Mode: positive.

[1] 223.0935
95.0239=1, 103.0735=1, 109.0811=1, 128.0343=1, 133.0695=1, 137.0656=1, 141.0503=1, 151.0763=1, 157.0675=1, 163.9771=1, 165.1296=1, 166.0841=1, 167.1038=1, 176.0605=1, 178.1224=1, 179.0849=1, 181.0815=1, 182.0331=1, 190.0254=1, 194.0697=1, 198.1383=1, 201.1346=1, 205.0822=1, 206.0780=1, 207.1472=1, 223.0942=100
Ion formula probably C10H16NaO4+. This scan alone may not settle the call. RT = 1.4 min

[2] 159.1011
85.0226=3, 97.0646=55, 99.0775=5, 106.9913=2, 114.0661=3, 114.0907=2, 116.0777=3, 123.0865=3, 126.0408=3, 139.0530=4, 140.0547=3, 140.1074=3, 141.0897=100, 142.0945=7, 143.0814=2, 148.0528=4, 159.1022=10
Ion C8H15O3+, likely [M+H]+ of C8H14O3; structure open. This scan alone may not settle the call. (p = 0.90). RT = 1.0 min.
Fragment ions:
  159.1022 = C8H15O3+ (precursor)
  141.0897 = C8H13O2+ loss of H2O
  97.0646 = C6H9O+ loss of C2H6O2

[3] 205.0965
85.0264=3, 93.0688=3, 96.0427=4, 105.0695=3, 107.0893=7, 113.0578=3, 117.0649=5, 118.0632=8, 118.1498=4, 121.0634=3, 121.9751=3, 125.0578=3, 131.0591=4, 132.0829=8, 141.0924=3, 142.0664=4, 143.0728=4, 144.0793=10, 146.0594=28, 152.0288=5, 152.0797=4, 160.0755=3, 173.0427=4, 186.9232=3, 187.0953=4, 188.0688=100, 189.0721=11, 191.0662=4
Ion formula C11H13N2O2+; adduct and structure open. This scan alone may not settle the call. RT = 0.9 min

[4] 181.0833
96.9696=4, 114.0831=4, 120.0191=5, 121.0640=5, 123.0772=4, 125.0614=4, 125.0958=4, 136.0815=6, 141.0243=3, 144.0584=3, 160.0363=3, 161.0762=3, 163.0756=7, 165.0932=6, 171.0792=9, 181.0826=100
Ion formula probably C8H14NaO3+. This scan alone may not settle the call. RT = 0.9 min

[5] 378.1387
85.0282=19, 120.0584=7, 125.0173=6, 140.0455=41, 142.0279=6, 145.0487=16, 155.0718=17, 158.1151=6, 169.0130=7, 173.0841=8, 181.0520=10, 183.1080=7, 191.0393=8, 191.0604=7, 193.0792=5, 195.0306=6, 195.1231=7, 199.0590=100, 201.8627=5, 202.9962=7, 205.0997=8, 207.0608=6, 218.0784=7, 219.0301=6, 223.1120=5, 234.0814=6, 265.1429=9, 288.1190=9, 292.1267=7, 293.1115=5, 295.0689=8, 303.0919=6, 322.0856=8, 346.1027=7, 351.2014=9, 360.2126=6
Ion C15H24NO10+, likely [M+NH4]+ of C15H20O10; structure open. (p = 0.71). RT = 0.9 min.
Fragment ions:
  199.0590 = C9H11O5+ loss of C6H13NO5
  195.1231 = C8H19O5+ loss of C7H5NO5
  181.0520 = C12H7NO+•
  169.0130 = C7H5O5+
  155.0718 = C11H9N+•
  145.0487 = C6H9O4+
  140.0455 = C7H8O3+•
  85.0282 = C4H5O2+

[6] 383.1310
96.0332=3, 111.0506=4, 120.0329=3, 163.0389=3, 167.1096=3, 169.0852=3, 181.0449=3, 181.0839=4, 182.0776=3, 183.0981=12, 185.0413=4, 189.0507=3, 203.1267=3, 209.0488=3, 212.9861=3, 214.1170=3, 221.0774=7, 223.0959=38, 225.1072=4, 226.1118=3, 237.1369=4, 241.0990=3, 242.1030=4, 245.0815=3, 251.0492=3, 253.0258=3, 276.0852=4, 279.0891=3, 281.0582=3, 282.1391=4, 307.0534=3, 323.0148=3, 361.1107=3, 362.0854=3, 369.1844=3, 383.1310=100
Ion formula probably C16H24NaO9+. (p = 0.83). RT = 1.4 min.
Candidates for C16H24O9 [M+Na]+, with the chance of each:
  Deoxyloganic acid (Not validated), CC1CCC2C(C(=O)O)=COC(OC3OC(CO)C(O)C(O)C3O)C12 (14%)
  CC(=O)OCC1OC(CC=O)C(CCO)C(OC(C)=O)C1OC(C)=O (3%)
  other (83%)
Fragment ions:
  383.1310 = C16H24NaO9+ (precursor)
  223.0959 = C12H15O4+ loss of C4H9NaO5
  221.0774 = C10H14NaO4+ loss of C6H10O5
  203.1267 = C10H19O4+ loss of C6H5NaO5
  189.0507 = C9H10NaO3+ loss of C7H14O6
  185.0413 = C6H10NaO5+ loss of C10H14O4
  183.0981 = C8H16NaO3+
  181.0839 = C8H14NaO3+
  169.0852 = C9H13O3+
  163.0389 = C9H7O3+

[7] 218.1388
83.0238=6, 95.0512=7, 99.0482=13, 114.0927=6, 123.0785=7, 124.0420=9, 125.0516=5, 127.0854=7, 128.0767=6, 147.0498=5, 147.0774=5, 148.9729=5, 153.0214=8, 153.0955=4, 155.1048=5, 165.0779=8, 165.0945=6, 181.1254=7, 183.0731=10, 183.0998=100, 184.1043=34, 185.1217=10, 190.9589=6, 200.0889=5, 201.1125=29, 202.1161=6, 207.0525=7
Ion formula C10H20NO4+; adduct and structure open. This scan alone may not settle the call. RT = 1.4 min

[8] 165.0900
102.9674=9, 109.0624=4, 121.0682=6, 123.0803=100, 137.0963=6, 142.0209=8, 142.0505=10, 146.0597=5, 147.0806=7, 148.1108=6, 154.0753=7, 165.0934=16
Losses from the precursor: C2H2O to 123.0803. Low-mass fragments fit 137.0963 C9H13O+, 123.0803 C8H11O+. RT = 1.2 min

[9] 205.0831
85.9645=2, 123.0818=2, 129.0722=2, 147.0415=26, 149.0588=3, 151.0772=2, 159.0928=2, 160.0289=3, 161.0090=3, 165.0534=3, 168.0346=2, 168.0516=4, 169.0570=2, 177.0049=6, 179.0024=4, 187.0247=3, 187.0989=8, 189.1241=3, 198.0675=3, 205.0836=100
Ion formula C10H14NaO3+; adduct and structure open. This scan alone may not settle the call. RT = 1.2 min

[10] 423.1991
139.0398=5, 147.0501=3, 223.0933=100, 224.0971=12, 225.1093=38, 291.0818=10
Ion formula probably C20H32NaO8+. (p = 0.86). RT = 1.4 min.
Fragment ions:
  225.1093 = C10H18NaO4+ loss of C10H14O4
  223.0933 = C10H16NaO4+

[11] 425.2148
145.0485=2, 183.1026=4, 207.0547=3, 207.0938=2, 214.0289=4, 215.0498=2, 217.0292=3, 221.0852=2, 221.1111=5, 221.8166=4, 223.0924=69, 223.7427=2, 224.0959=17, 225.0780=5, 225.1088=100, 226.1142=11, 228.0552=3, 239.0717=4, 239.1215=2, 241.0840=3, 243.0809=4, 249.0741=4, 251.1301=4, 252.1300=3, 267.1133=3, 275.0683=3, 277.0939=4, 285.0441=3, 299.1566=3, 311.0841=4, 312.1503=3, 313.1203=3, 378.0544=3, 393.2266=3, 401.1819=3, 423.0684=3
Ion C20H34NaO8+, likely [M+Na]+ of C20H34O8; structure open. (p = 0.78). RT = 1.3 min.
Fragment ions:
  225.1088 = C10H18NaO4+

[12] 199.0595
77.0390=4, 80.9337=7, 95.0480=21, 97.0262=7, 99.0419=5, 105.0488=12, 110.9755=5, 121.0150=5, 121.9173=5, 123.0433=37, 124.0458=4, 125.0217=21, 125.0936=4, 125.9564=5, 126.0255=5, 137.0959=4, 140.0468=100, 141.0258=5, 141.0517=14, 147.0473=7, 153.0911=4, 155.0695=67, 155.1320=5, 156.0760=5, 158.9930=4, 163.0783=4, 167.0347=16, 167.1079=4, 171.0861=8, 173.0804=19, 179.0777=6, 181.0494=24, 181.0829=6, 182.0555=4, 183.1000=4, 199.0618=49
[M+H]+ of C9H10O5; a weak lead is Syringic acid, COc1cc(C(=O)O)cc(OC)c1O or something close to it. This scan alone may not settle the call. (p = 0.62). RT = 0.9 min.
Candidates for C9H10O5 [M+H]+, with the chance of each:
  Syringic acid, COc1cc(C(=O)O)cc(OC)c1O (30%)
  3-Hydroxy-4,5-dimethoxybenzoic acid, COc1cc(C(=O)O)cc(O)c1OC (18%)
  other (52%)
Fragment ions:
  199.0618 = C9H11O5+ (precursor)
  181.0494 = C9H9O4+ loss of H2O
  155.0695 = C8H11O3+ loss of CO2
  140.0468 = C7H8O3+•
  123.0433 = C7H7O2+ loss of C2H4O3
  95.0480 = C6H7O+ loss of C3H4O4
  77.0390 = C6H5+ loss of C3H6O5

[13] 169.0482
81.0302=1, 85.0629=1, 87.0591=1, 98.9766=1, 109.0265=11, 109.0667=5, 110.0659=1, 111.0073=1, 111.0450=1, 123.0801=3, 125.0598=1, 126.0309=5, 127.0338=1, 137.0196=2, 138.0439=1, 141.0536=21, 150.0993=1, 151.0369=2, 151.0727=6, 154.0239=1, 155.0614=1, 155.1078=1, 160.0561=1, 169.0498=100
Losses from the precursor: CO to 141.0536, C2H4O2 to 109.0265. Low-mass fragments fit 125.0598 C7H9O2+, 111.0073 C5H3O3+. RT = 1.5 min

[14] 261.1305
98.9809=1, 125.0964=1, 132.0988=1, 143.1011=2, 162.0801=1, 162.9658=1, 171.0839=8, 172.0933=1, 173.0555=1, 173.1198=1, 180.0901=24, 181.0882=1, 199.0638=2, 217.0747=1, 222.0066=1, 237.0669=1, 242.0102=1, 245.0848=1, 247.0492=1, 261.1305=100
Ion formula C10H22NaO6+; adduct and structure open. Another ion of the same compound would help confirm this. RT = 0.9 min

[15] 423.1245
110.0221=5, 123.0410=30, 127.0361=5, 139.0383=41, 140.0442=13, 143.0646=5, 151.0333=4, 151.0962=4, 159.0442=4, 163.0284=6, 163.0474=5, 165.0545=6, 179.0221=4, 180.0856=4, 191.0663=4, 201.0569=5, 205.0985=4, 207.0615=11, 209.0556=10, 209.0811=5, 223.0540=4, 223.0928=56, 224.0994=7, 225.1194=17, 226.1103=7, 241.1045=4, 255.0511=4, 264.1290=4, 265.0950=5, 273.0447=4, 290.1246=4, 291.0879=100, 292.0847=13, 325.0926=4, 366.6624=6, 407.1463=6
Ion formula probably C18H24NaO10+. This scan alone may not settle the call. RT = 1.5 min

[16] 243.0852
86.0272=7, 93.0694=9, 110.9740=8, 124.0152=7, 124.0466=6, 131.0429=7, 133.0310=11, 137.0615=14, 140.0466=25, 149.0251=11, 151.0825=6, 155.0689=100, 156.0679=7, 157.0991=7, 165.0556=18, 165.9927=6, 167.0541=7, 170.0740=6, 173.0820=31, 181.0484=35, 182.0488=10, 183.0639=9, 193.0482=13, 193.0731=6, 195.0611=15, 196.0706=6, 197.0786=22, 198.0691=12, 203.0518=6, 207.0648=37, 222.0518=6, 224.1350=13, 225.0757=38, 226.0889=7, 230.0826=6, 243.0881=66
Losses from the precursor: 2 H2O to 207.0648, CH2O2 to 197.0786. Low-mass fragments fit 93.0694 C7H9+. RT = 1.1 min
